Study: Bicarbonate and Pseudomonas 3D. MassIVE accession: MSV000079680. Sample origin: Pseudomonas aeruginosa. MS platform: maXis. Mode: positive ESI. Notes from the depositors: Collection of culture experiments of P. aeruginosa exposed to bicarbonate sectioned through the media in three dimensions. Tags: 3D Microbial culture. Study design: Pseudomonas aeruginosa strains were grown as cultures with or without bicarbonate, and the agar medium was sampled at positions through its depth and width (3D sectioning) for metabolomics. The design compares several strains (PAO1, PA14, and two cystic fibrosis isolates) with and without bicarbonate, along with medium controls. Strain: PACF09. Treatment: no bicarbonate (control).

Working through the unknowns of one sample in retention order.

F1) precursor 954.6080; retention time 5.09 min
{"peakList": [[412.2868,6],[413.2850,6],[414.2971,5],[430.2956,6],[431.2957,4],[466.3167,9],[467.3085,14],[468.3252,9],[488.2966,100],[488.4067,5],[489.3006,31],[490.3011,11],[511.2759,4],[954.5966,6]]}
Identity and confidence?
The ion is C52H86N2NaO12+. What was isolated is the M+1 isotope of that ion. Confidence 0.98.

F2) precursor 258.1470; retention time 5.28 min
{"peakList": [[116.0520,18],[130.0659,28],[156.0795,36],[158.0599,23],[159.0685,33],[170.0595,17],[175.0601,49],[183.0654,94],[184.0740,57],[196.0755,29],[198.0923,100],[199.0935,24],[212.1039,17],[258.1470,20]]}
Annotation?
Losses from the precursor: C2H6O to 212.1039.

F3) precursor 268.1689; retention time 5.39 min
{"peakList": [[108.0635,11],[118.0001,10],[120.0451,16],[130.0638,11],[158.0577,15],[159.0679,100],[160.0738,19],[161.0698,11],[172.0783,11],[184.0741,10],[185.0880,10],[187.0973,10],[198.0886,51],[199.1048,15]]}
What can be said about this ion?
C18H22NO+; most likely C18H21NO as [M+H]+. No structure assigned.
